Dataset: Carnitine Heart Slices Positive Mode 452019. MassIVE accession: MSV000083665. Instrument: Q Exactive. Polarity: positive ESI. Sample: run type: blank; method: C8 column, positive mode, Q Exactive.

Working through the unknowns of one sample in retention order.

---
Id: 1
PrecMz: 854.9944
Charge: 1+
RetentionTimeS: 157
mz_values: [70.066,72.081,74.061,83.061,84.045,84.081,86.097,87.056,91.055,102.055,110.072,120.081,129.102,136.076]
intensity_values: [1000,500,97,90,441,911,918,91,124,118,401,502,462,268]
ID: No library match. No confident formula. Fragments with one fitting formula: 136.076 C8H10NO+, 129.102 C6H13N2O+, 120.081 C8H10N+, 110.072 C5H8N3+, 102.055 C4H8NO2+, 91.055 C7H7+, 87.056 C3H7N2O+, 86.097 C5H12N+, 84.081 C5H10N+, 84.045 C4H6NO+, 83.061 C4H7N2+, 74.061 C3H8NO+, 72.081 C4H10N+, 70.066 C4H8N+. Possible markers: 136.076 (tyrosine immonium), 120.081 (phenylalanine immonium), 110.072 (histidine immonium).

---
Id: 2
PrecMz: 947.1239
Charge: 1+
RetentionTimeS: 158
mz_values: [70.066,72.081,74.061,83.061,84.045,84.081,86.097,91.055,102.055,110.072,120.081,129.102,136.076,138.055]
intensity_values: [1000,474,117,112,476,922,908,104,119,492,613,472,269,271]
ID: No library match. No confident formula. Fragments with one fitting formula: 138.055 C7H8NO2+, 136.076 C8H10NO+, 129.102 C6H13N2O+, 120.081 C8H10N+, 110.072 C5H8N3+, 102.055 C4H8NO2+, 91.055 C7H7+, 86.097 C5H12N+, 84.081 C5H10N+, 84.045 C4H6NO+, 83.061 C4H7N2+, 74.061 C3H8NO+, 72.081 C4H10N+, 70.066 C4H8N+. Possible markers: 136.076 (tyrosine immonium), 120.081 (phenylalanine immonium), 110.072 (histidine immonium).

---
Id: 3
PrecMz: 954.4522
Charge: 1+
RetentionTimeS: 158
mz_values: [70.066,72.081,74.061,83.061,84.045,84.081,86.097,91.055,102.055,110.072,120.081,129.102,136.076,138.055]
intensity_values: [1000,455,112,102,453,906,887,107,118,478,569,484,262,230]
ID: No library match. No confident formula. Fragments with one fitting formula: 138.055 C7H8NO2+, 136.076 C8H10NO+, 129.102 C6H13N2O+, 120.081 C8H10N+, 110.072 C5H8N3+, 102.055 C4H8NO2+, 91.055 C7H7+, 86.097 C5H12N+, 84.081 C5H10N+, 84.045 C4H6NO+, 83.061 C4H7N2+, 74.061 C3H8NO+, 72.081 C4H10N+, 70.066 C4H8N+. Possible markers: 136.076 (tyrosine immonium), 120.081 (phenylalanine immonium), 110.072 (histidine immonium).

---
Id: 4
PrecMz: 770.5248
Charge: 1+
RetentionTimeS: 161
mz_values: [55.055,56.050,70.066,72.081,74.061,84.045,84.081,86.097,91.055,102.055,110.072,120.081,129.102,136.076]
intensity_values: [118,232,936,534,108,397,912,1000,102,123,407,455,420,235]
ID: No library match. No confident formula. Fragments with one fitting formula: 136.076 C8H10NO+, 129.102 C6H13N2O+, 120.081 C8H10N+, 110.072 C5H8N3+, 102.055 C4H8NO2+, 91.055 C7H7+, 86.097 C5H12N+, 84.081 C5H10N+, 84.045 C4H6NO+, 74.061 C3H8NO+, 72.081 C4H10N+, 70.066 C4H8N+, 56.050 C3H6N+, 55.055 C4H7+. Possible markers: 136.076 (tyrosine immonium), 120.081 (phenylalanine immonium), 110.072 (histidine immonium).

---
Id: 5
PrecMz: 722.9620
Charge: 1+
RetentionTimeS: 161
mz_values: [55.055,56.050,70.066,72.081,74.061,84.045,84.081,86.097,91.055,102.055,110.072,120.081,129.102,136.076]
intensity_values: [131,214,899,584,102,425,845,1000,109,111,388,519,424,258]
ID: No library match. No confident formula. Fragments with one fitting formula: 136.076 C8H10NO+, 129.102 C6H13N2O+, 120.081 C8H10N+, 110.072 C5H8N3+, 102.055 C4H8NO2+, 91.055 C7H7+, 86.097 C5H12N+, 84.081 C5H10N+, 84.045 C4H6NO+, 74.061 C3H8NO+, 72.081 C4H10N+, 70.066 C4H8N+, 56.050 C3H6N+, 55.055 C4H7+. Possible markers: 136.076 (tyrosine immonium), 120.081 (phenylalanine immonium), 110.072 (histidine immonium).

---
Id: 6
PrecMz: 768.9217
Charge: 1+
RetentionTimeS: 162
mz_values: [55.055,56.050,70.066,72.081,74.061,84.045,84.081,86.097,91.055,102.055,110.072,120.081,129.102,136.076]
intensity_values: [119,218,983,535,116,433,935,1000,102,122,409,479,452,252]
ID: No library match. No confident formula. Fragments with one fitting formula: 136.076 C8H10NO+, 129.102 C6H13N2O+, 120.081 C8H10N+, 110.072 C5H8N3+, 102.055 C4H8NO2+, 91.055 C7H7+, 86.097 C5H12N+, 84.081 C5H10N+, 84.045 C4H6NO+, 74.061 C3H8NO+, 72.081 C4H10N+, 70.066 C4H8N+, 56.050 C3H6N+, 55.055 C4H7+. Possible markers: 136.076 (tyrosine immonium), 120.081 (phenylalanine immonium), 110.072 (histidine immonium).

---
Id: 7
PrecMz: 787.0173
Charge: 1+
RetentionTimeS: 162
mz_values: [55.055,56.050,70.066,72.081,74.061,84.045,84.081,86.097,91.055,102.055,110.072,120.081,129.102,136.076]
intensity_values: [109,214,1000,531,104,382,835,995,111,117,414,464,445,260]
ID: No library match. No confident formula. Fragments with one fitting formula: 136.076 C8H10NO+, 129.102 C6H13N2O+, 120.081 C8H10N+, 110.072 C5H8N3+, 102.055 C4H8NO2+, 91.055 C7H7+, 86.097 C5H12N+, 84.081 C5H10N+, 84.045 C4H6NO+, 74.061 C3H8NO+, 72.081 C4H10N+, 70.066 C4H8N+, 56.050 C3H6N+, 55.055 C4H7+. Possible markers: 136.076 (tyrosine immonium), 120.081 (phenylalanine immonium), 110.072 (histidine immonium).

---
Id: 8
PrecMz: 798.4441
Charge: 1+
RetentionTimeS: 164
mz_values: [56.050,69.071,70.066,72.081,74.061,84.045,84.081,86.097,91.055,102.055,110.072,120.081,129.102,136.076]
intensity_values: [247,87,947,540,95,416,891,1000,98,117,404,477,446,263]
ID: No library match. No confident formula. Fragments with one fitting formula: 136.076 C8H10NO+, 129.102 C6H13N2O+, 120.081 C8H10N+, 110.072 C5H8N3+, 102.055 C4H8NO2+, 91.055 C7H7+, 86.097 C5H12N+, 84.081 C5H10N+, 84.045 C4H6NO+, 74.061 C3H8NO+, 72.081 C4H10N+, 70.066 C4H8N+, 69.071 C5H9+, 56.050 C3H6N+. Possible markers: 136.076 (tyrosine immonium), 120.081 (phenylalanine immonium), 110.072 (histidine immonium).
